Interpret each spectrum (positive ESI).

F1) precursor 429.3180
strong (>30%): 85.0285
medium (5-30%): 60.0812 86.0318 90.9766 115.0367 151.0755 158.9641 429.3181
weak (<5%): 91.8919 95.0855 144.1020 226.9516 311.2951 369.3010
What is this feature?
Ion formula probably C28H43O3+. The selected precursor is its M+2 isotope peak. (p = 0.59). Eluted at 350 s.

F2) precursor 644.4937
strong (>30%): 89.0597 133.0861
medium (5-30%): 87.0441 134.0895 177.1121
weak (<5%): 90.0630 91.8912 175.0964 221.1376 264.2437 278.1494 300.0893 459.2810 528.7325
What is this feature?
Likely formula C32H66O11 ([M+NH4]+, ion C32H70NO11+). (p = 0.88). Eluted at 352 s.
Structure candidates for C32H66O11 [M+NH4]+, most likely first: CCCCCCCCCCCCOCCOCCOCCOCCOCCOCCOCCOCCOCCOCCO (0.37) | CC(C)CC(C)CC(CC(C)C)OCCOCCOCCOCCOCCOCCOCCOCCOCCOCCO (0.06) | CCCCCCCCCCC(C)OCCOCCOCCOCCOCCOCCOCCOCCOCCOCCO (in silico) (0.04) | other (0.53)
Peaks: 177.1121 C8H17O4+ | 133.0861 C6H13O3+ | 89.0597 C4H9O2+ | 87.0441 C4H7O2+

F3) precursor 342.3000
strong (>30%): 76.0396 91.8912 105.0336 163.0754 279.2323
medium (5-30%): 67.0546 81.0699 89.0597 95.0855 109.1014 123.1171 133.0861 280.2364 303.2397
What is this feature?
Ion formula C20H40NO3+; adduct and structure open. (p = 0.98). Eluted at 350 s.
Peaks: 279.2323 C18H31O2+ (loss of C2H9NO) | 123.1171 C9H15+ | 109.1014 C8H13+ | 105.0336 C7H5O+ | 95.0855 C7H11+ | 81.0699 C6H9+ | 67.0546 C5H7+

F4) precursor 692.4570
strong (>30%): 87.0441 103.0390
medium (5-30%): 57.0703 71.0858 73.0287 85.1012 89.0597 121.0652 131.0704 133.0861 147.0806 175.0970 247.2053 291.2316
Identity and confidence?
[M+NH4]+ of C35H62O12; a weak lead is CCCCCCCCCc1ccc(OCCOCCOCCOCCOCCOCCOCCOCCOCCOCC(=O)O)cc1 or something close to it. (p = 0.53). Eluted at 349 s.
Structure candidates for C35H62O12 [M+NH4]+, most likely first: CCCCCCCCCc1ccc(OCCOCCOCCOCCOCCOCCOCCOCCOCCOCC(=O)O)cc1 (0.42) | CCC(C)CCC(CC)c1ccc(OCCOCCOCCOCCOCCOCCOCCOCCOCCOCC(=O)O)cc1 (0.06) | other (0.52)
Peaks: 291.2316 C19H31O2+ | 247.2053 C17H27O+ | 175.0970 C8H15O4+ | 147.0806 C10H11O+ | 133.0861 C6H13O3+ | 131.0704 C6H11O3+ | 121.0652 C8H9O+ | 103.0390 C4H7O3+ | 89.0597 C4H9O2+ | 87.0441 C4H7O2+ | 85.1012 C6H13+ | 73.0287 C3H5O2+ | 71.0858 C5H11+ | 57.0703 C4H9+

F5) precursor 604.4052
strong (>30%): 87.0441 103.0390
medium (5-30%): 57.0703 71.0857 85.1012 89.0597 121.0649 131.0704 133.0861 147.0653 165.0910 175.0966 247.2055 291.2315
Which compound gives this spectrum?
[M+NH4]+ of C31H54O10; a weak lead is CCCCCCCCCc1ccc(OCCOCCOCCOCCOCCOCCOCCOCC(=O)O)cc1 or something close to it. (p = 0.52). Eluted at 351 s.
Structure candidates for C31H54O10 [M+NH4]+, most likely first: CCCCCCCCCc1ccc(OCCOCCOCCOCCOCCOCCOCCOCC(=O)O)cc1 (0.39) | CCC(C)CCC(CC)c1ccc(OCCOCCOCCOCCOCCOCCOCCOCC(=O)O)cc1 (0.05) | CCCCCCC(C)(C)c1ccc(OCCOCCOCCOCCOCCOCCOCCOCC(=O)O)cc1 (in silico) (0.03) | other (0.53)
Peaks: 291.2315 C19H31O2+ | 247.2055 C17H27O+ | 175.0966 C8H15O4+ | 165.0910 C10H13O2+ | 147.0653 C6H11O4+ | 133.0861 C6H13O3+ | 131.0704 C6H11O3+ | 121.0649 C8H9O+ | 103.0390 C4H7O3+ | 89.0597 C4H9O2+ | 87.0441 C4H7O2+ | 85.1012 C6H13+ | 71.0857 C5H11+ | 57.0703 C4H9+

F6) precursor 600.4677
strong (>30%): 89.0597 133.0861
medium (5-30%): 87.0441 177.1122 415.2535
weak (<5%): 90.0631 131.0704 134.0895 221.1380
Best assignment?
Likely Polidocanol, CCCCCCCCCCCCOCCOCCOCCOCCOCCOCCOCCOCCOCCO or a close isomer (C30H62O10, [M+NH4]+). (p = 0.86). Eluted at 353 s.
Structure candidates for C30H62O10 [M+NH4]+, most likely first: Polidocanol, CCCCCCCCCCCCOCCOCCOCCOCCOCCOCCOCCOCCOCCO (0.86) | other (0.14)
Peaks: 415.2535 C18H39O10+ | 177.1122 C8H17O4+ | 133.0861 C6H13O3+ | 89.0597 C4H9O2+ | 87.0441 C4H7O2+

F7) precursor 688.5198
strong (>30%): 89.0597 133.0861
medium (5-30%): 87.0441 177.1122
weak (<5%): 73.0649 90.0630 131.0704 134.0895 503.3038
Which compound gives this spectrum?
Likely formula C34H70O12 ([M+NH4]+, ion C34H74NO12+). (p = 0.88). Eluted at 350 s.
Structure candidates for C34H70O12 [M+NH4]+, most likely first: CCCCCCCCCCCCOCCOCCOCCOCCOCCOCCOCCOCCOCCOCCOCCO (0.36) | CCCCCCCCCCC(C)OCCOCCOCCOCCOCCOCCOCCOCCOCCOCCOCCO (in silico) (0.04) | other (0.60)
Peaks: 177.1122 C8H17O4+ | 133.0861 C6H13O3+ | 89.0597 C4H9O2+ | 87.0441 C4H7O2+

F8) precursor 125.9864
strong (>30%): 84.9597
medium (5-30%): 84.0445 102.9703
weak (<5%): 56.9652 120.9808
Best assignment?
Probably not a sample metabolite as such: calcium adduct ion, CaC3H4NO2+. (p = 0.65). Eluted at 348 s.

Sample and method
Source: Homo sapiens
Acquired on: Q Exactive
Preparation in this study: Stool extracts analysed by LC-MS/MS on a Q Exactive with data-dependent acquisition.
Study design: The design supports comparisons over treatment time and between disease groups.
Time: week 14
Material: feces
Clinical group: inflammatory bowel disease
Data set: Untargeted Metabolomics Samples UCSD
